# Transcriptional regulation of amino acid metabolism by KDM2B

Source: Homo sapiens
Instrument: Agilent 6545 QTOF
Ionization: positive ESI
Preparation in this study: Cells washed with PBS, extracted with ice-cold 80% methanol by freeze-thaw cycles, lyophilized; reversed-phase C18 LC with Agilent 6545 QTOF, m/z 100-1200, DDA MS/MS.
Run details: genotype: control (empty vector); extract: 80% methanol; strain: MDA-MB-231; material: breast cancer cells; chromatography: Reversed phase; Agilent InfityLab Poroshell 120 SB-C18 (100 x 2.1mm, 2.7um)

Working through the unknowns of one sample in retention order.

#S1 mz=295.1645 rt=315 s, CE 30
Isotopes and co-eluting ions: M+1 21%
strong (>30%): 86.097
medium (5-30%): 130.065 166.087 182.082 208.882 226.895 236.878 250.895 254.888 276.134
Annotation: Tentatively Ile-Tyr, CCC(C)C(N)C(=O)NC(Cc1ccc(O)cc1)C(=O)O or a related isomer (C15H22N2O4, [M+H]+). Confidence 0.65.
Assigned peaks: m/z 86.097 C5H12N+; m/z 130.065 C9H8N+; m/z 166.087 C9H12NO2+; m/z 182.082 C9H12NO3+
Candidates for C15H22N2O4 [M+H]+, with the chance of each: H-Leu-Tyr-OH, CC(C)CC(N)C(=O)NC(Cc1ccc(O)cc1)C(=O)O: 30%; Ile-Tyr, CCC(C)C(N)C(=O)NC(Cc1ccc(O)cc1)C(=O)O: 30%; none of these: 40%

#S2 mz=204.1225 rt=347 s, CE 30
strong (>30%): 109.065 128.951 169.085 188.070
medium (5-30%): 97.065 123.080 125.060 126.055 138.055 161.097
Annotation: The ion is C9H18NO4+. Confidence 1.00.
Assigned peaks: m/z 97.065 C6H9O+; m/z 109.065 C7H9O+ loss of C2H9NO3; m/z 123.080 C8H11O+ loss of CH7NO3; m/z 125.060 C7H9O2+ loss of C2H9NO2

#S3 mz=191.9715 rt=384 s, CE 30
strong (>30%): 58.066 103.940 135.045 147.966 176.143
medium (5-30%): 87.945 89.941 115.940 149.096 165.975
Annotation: Reads as inorganic or metal-containing ion. Confidence 0.80.

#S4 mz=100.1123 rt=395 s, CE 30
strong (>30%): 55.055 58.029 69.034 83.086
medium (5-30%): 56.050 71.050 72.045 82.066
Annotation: Precursor loses NH3 to 83.086, C2H7N to 55.055. Small ions: 83.086 C6H11+. No formula scored well. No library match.

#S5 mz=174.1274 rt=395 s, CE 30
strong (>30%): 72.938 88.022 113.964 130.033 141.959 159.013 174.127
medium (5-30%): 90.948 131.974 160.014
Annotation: Best ion formula, uncertain: C12H16N+. Another ion of the same compound would help confirm this. Much of the strong signal is not assigned to this ion. The spectrum may be mixed.

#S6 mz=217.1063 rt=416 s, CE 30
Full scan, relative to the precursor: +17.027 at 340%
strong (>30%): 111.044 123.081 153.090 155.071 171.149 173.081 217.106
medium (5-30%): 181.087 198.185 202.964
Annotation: Best ion formula, uncertain: C10H17O5+. Confidence 0.83.
Assigned peaks: m/z 111.044 C6H7O2+; m/z 123.081 C8H11O+ loss of C2H6O4; m/z 155.071 C8H11O3+ loss of C2H6O2; m/z 173.081 C8H13O4+ loss of C2H4O; m/z 181.087 C10H13O3+ loss of 2 H2O; m/z 217.106 C10H17O5+ (precursor)

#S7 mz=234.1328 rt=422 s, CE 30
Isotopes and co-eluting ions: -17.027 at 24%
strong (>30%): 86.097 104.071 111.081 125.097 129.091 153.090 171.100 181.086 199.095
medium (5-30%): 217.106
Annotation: The ion is C10H20NO5+. Confidence 1.00.
Assigned peaks: m/z 111.081 C7H11O+; m/z 125.097 C8H13O+; m/z 129.091 C7H13O2+; m/z 181.086 C10H13O3+ loss of 2 H2O + NH3

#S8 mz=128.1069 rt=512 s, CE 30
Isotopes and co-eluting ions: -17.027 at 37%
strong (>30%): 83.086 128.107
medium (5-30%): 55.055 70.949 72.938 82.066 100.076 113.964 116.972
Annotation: C7H14NO+; most likely C7H13NO as [M+H]+. No structure assigned. Confidence 0.82.
Assigned peaks: m/z 55.055 C4H7+ loss of C3H7NO; m/z 82.066 C5H8N+ loss of C2H6O; m/z 83.086 C6H11+ loss of CH3NO; m/z 100.076 C5H10NO+ loss of C2H4; m/z 128.107 C7H14NO+ (precursor)
Candidates for C7H13NO [M+H]+, with the chance of each: N-Cyclohexylformamide, O=CNC1CCCCC1: 29%; none of these: 71%

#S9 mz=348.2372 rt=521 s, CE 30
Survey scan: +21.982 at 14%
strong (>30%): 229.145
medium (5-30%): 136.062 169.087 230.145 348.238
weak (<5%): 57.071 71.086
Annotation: Best ion formula, uncertain: C17H34NO6+. Confidence 0.67.
Assigned peaks: m/z 57.071 C4H9+; m/z 71.086 C5H11+; m/z 169.087 C9H13O3+; m/z 229.145 C12H21O4+; m/z 348.238 C17H34NO6+ (precursor)

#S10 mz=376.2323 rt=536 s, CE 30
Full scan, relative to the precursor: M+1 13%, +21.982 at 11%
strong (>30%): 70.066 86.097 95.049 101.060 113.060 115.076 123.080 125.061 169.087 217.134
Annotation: Best ion formula, uncertain: C18H34NO7+. The call may need more than this one scan. Confidence 0.66.
Assigned peaks: m/z 95.049 C6H7O+; m/z 101.060 C5H9O2+; m/z 113.060 C6H9O2+; m/z 115.076 C6H11O2+; m/z 123.080 C8H11O+; m/z 125.061 C7H9O2+; m/z 169.087 C9H13O3+

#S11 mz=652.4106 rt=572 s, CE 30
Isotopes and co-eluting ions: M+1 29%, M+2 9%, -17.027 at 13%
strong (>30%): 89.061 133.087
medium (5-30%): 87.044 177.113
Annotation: Likely HO-PEG14-OH, OCCOCCOCCOCCOCCOCCOCCOCCOCCOCCOCCOCCOCCOCCO (C28H58O15, [M+NH4]+). Confidence 0.86.
Assigned peaks: m/z 87.044 C4H7O2+; m/z 89.061 C4H9O2+; m/z 133.087 C6H13O3+; m/z 177.113 C8H17O4+
Candidates for C28H58O15 [M+NH4]+, with the chance of each: HO-PEG14-OH, OCCOCCOCCOCCOCCOCCOCCOCCOCCOCCOCCOCCOCCOCCO: 86%; none of these: 14%

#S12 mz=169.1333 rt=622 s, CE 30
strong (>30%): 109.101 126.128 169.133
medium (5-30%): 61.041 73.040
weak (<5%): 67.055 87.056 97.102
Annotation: C9H17N2O+; most likely C9H16N2O as [M+H]+. No structure assigned. Confidence 0.84.
Assigned peaks: m/z 67.055 C5H7+; m/z 73.040 C2H5N2O+ loss of C7H12; m/z 87.056 C3H7N2O+ loss of C6H10; m/z 97.102 C7H13+ loss of C2H4N2O; m/z 109.101 C8H13+ loss of CH4N2O; m/z 126.128 C8H16N+ loss of HNCO; m/z 169.133 C9H17N2O+ (precursor)

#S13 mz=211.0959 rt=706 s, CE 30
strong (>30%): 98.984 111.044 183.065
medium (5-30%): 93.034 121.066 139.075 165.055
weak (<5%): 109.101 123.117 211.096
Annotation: C11H15O4+; most likely C11H14O4 as [M+H]+. No structure assigned. Confidence 0.99.
Assigned peaks: m/z 93.034 C6H5O+; m/z 109.101 C8H13+; m/z 111.044 C6H7O2+; m/z 121.066 C8H9O+ loss of C3H6O3; m/z 123.117 C9H15+ loss of C2O4; m/z 139.075 C8H11O2+ loss of C3H4O2; m/z 165.055 C9H9O3+ loss of C2H6O; m/z 183.065 C9H11O4+ loss of C2H4; m/z 211.096 C11H15O4+ (precursor)

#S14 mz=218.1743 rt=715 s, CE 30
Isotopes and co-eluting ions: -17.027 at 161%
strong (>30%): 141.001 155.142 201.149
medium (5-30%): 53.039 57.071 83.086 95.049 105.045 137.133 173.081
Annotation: C11H24NO3+; most likely C11H20O3 as [M+NH4]+. No structure assigned.

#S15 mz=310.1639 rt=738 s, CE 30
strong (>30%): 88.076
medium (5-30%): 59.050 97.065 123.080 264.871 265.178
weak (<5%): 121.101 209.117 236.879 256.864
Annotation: Best ion formula, uncertain: C16H24NO5+. Confidence 0.70.
Assigned peaks: m/z 59.050 C3H7O+; m/z 88.076 C4H10NO+; m/z 97.065 C6H9O+; m/z 121.101 C9H13+; m/z 123.080 C8H11O+; m/z 209.117 C12H17O3+

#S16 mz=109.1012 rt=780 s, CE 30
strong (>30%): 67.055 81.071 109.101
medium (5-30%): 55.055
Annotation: The ion is C8H13+. A better scan would help confirm this. Confidence 0.98.
Assigned peaks: m/z 55.055 C4H7+ loss of C4H6; m/z 67.055 C5H7+ loss of C3H6; m/z 81.071 C6H9+ loss of C2H4; m/z 109.101 C8H13+ (precursor)

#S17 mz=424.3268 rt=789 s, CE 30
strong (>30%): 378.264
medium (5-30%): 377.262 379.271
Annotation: Precursor loses C2H7N to 379.271. No formula scored well. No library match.

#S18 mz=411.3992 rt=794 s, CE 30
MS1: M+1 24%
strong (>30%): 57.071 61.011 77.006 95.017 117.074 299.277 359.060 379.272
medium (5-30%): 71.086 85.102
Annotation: Small ions: 85.102 C6H13+. No formula scored well. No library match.

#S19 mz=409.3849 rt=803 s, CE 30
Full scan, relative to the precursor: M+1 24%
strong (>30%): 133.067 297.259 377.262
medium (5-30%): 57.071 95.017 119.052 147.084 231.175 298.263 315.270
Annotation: No formula scored well. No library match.

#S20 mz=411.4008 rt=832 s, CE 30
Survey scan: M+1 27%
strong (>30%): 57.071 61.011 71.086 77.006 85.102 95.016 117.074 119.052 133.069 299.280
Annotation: Small ions: 85.102 C6H13+. No formula scored well. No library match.

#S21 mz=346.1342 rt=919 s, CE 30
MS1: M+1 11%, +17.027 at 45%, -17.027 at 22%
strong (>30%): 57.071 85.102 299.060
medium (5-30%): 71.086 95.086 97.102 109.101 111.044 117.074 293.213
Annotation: Small ions: 111.044 C6H7O2+, 109.101 C8H13+, 97.102 C7H13+, 95.086 C7H11+, 85.102 C6H13+. No formula scored well. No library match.

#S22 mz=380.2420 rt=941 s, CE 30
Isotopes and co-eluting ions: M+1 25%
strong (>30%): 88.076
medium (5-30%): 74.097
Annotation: Formula candidates: C21H34NO5+ 0.83. Under C21H34NO5+: fragment formulas: 88.076 C4H10NO+, 74.097 C4H12N+. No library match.

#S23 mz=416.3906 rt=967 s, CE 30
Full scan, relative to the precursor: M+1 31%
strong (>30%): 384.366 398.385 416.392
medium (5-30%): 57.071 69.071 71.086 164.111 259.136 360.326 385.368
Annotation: Precursor loses CH4O to 384.366. No formula scored well. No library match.

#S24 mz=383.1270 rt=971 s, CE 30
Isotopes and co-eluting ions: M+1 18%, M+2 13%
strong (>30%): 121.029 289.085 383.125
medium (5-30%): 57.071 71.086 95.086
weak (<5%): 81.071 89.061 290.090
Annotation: Small ions: 95.086 C7H11+, 57.071 C4H9+. No formula scored well. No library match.

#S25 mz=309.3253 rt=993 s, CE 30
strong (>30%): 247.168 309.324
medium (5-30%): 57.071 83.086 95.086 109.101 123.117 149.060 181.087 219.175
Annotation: Small ions: 109.101 C8H13+, 95.086 C7H11+, 83.086 C6H11+. No formula scored well. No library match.

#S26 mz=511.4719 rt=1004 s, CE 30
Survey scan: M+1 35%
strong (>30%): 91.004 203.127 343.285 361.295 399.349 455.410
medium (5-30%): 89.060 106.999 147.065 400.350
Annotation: Small ions: 89.060 C4H9O2+. No formula scored well. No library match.

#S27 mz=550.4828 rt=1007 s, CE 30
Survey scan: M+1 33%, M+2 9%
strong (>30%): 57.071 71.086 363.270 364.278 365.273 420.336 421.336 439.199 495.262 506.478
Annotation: No formula scored well. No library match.

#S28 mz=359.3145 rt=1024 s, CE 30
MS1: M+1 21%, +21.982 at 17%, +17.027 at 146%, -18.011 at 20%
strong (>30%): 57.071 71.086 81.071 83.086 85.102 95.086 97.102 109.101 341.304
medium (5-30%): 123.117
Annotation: Likely the lipid MG 18:0 (C21H42O4, [M+H]+). Confidence 0.74.
Assigned peaks: m/z 57.071 C4H9+; m/z 71.086 C5H11+; m/z 81.071 C6H9+; m/z 83.086 C6H11+; m/z 85.102 C6H13+; m/z 95.086 C7H11+; m/z 97.102 C7H13+; m/z 109.101 C8H13+; m/z 123.117 C9H15+

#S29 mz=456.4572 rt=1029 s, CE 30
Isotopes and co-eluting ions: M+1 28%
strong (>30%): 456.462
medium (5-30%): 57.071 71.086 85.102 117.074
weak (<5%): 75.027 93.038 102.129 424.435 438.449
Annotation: Precursor loses H2O to 438.449. Small ions: 85.102 C6H13+. No formula scored well. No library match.

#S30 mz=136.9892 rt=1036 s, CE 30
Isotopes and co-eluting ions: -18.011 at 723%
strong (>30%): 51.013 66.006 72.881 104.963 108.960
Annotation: Reads as inorganic or metal-containing ion. Confidence 0.65.

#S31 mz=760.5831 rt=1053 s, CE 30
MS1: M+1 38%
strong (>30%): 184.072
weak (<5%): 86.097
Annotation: Best ion formula, uncertain: C42H83NO8P+. The call may need more than this one scan.

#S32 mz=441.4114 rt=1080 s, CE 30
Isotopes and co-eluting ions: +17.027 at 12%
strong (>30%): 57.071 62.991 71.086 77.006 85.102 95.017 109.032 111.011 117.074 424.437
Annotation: Small ions: 85.102 C6H13+. No formula scored well. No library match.

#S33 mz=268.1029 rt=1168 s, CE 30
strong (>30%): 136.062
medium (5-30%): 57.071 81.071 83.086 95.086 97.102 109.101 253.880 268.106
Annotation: Tentatively Adenosine, Nc1ncnc2c1ncn2C1OC(CO)C(O)C1O (C10H13N5O4, [M+H]+). Confidence 0.54.
Assigned peaks: m/z 57.071 C4H9+; m/z 81.071 C6H9+; m/z 83.086 C6H11+; m/z 95.086 C7H11+; m/z 97.102 C7H13+; m/z 136.062 C5H6N5+; m/z 268.106 C10H14N5O4+ (precursor)
Candidates for C10H13N5O4 [M+H]+, with the chance of each: Adenosine, Nc1ncnc2c1ncn2C1OC(CO)C(O)C1O: 54%; none of these: 46%

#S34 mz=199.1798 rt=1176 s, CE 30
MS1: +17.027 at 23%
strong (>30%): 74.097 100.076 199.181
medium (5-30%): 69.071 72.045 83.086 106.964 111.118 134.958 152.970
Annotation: C11H23N2O+; most likely C11H22N2O as [M+H]+. No structure assigned. Confidence 0.89.
Assigned peaks: m/z 69.071 C5H9+; m/z 72.045 C3H6NO+; m/z 74.097 C4H12N+; m/z 83.086 C6H11+; m/z 100.076 C5H10NO+ loss of C6H13N; m/z 111.118 C8H15+ loss of C3H8N2O; m/z 199.181 C11H23N2O+ (precursor)
Candidates for C11H22N2O [M+H]+, with the chance of each: 3-cyclohexyl-1,1-diethylurea, CCN(CC)C(=O)NC1CCCCC1: 20%; none of these: 80%
